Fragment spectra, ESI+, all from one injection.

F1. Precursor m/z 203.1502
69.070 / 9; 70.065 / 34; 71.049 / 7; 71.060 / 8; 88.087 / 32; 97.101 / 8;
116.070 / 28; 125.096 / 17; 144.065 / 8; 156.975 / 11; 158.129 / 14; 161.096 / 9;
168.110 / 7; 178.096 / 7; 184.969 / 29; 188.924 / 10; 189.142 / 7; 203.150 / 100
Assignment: Tentatively N,N-dimethylarginine, [H]N=C(NCCCC(N)C(=O)O)N(C)C or a related isomer (C8H18N4O2, [M+H]+). RT 1.7 min.
Peak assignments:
69.070 C5H9+ (loss of C3H10N4O2)
70.065 C4H8N+ (loss of C4H11N3O2)
71.049 C4H7O+ (loss of C4H12N4O)
71.060 C3H7N2+ (loss of C5H12N2O2)
88.087 C3H10N3+ (loss of C5H9NO2)
116.070 C5H10NO2+ (loss of C3H9N3)
158.129 C7H16N3O+ (loss of CH3NO)
203.150 precursor
Chance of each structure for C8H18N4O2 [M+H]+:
N,N-dimethylarginine, [H]N=C(NCCCC(N)C(=O)O)N(C)C, p=0.33
Symmetric dimethylarginine, CN=C(NC)NCCCC(N)C(=O)O, p=0.07
other, p=0.60

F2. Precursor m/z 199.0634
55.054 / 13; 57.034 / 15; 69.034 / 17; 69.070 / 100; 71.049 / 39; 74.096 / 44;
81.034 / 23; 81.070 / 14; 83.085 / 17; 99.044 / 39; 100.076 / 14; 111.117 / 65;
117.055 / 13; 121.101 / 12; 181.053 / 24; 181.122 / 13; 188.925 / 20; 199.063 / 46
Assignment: Precursor loses H2O to 181.053. Fragments with one fitting formula: 83.085 C6H11+, 81.070 C6H9+, 81.034 C5H5O+, 71.049 C4H7O+, 69.070 C5H9+, 69.034 C4H5O+, 57.034 C3H5O+, 55.054 C4H7+. RT 1.6 min.

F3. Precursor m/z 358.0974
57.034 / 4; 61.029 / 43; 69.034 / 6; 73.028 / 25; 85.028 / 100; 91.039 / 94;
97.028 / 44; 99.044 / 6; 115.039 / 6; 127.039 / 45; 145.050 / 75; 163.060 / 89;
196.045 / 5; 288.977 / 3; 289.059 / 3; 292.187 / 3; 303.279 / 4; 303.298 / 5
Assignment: Fragments with one fitting formula: 163.060 C6H11O5+, 145.050 C6H9O4+, 127.039 C6H7O3+, 115.039 C5H7O3+, 99.044 C5H7O2+, 97.028 C5H5O2+, 91.039 C3H7O3+, 85.028 C4H5O2+, 73.028 C3H5O2+, 69.034 C4H5O+, 61.029 C2H5O2+. Candidate ion formulas, none certain: C12H24NO7S2+ (86% of fragment height). RT 1.6 min.

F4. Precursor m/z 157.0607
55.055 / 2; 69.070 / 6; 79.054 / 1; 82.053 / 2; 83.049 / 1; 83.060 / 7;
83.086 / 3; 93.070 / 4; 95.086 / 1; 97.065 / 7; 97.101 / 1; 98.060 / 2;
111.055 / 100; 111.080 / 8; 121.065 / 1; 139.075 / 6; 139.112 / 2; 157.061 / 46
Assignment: Tentatively O=C(O)C(O)Cc1c[nH]cn1 (C6H8N2O3, [M+H]+). RT 1.6 min.
Peak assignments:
69.070 C5H9+ (loss of CN2O3)
83.060 C4H7N2+ (loss of C2H2O3)
111.055 C5H7N2O+ (loss of CH2O2)
157.061 precursor
Chance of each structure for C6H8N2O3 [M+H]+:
O=C(O)C(O)Cc1c[nH]cn1, p=0.70
2-hydroxy-3-(1H-pyrazol-5-yl)propanoic acid, O=C(O)C(O)Cc1ccn[nH]1, p=0.03
other, p=0.27

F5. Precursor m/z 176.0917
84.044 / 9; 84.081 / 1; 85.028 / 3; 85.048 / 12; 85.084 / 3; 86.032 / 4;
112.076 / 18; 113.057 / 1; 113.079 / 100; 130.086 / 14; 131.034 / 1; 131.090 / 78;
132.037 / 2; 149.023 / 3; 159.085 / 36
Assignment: Ion C7H14NO4+, likely [M+H]+ of C7H13NO4; structure open. Some main peaks are unassigned, so the spectrum may be mixed. RT 1.7 min.

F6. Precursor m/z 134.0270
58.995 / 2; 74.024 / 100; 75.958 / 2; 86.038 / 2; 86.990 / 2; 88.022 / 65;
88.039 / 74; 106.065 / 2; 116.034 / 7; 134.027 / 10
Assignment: Likely Thiazolidine-4-carboxylic acid, O=C(O)C1CSCN1 (C4H7NO2S, [M+H]+). Class: Carboxylic acids and derivatives. RT 1.6 min.
Peak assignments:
74.024 C2H4NO2+ (loss of C2H4S)
88.022 C3H6NS+ (loss of CH2O2)
88.039 C3H6NO2+ (loss of CH2S)
134.027 precursor
Chance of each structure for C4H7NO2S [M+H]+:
Thiazolidine-4-carboxylic acid, O=C(O)C1CSCN1, p=0.84
2-amino-4-sulfanylidenebutanoic acid, NC(CC=S)C(=O)O, p=0.05
other, p=0.11

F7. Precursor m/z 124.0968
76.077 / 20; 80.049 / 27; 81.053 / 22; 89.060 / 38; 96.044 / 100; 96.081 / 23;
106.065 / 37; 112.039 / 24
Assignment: Precursor loses H2O + NH3 to 89.060. RT 1.6 min.

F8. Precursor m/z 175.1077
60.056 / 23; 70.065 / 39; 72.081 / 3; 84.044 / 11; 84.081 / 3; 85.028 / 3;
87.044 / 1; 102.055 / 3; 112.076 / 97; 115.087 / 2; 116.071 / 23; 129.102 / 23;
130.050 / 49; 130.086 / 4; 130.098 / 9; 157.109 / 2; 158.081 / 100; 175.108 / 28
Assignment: Ion C7H15N2O3+, likely [M+H]+ of C7H14N2O3; structure open. RT 1.6 min.
Peak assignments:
70.065 C4H8N+ (loss of C3H7NO3)
84.044 C4H6NO+ (loss of C3H9NO2)
112.076 C6H10NO+ (loss of CH5NO2)
116.071 C5H10NO2+ (loss of C2H5NO)
129.102 C6H13N2O+ (loss of CH2O2)
130.050 C5H8NO3+ (loss of C2H7N)
158.081 C7H12NO3+ (loss of NH3)
175.108 precursor
Chance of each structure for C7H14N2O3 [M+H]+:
N-Alpha-Acetyl-Ornithine, CC(=O)NC(CCCN)C(=O)O, p=0.21
Glutamine, N-ethyl-, CCNC(CCC(N)=O)C(=O)O, p=0.03
other, p=0.76

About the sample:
Instrument: Q Exactive HF
Sample metadata: method: reverse phase, positive mode, data dependent acquisition, Q Exactive HF; run type: pooled QC
Title: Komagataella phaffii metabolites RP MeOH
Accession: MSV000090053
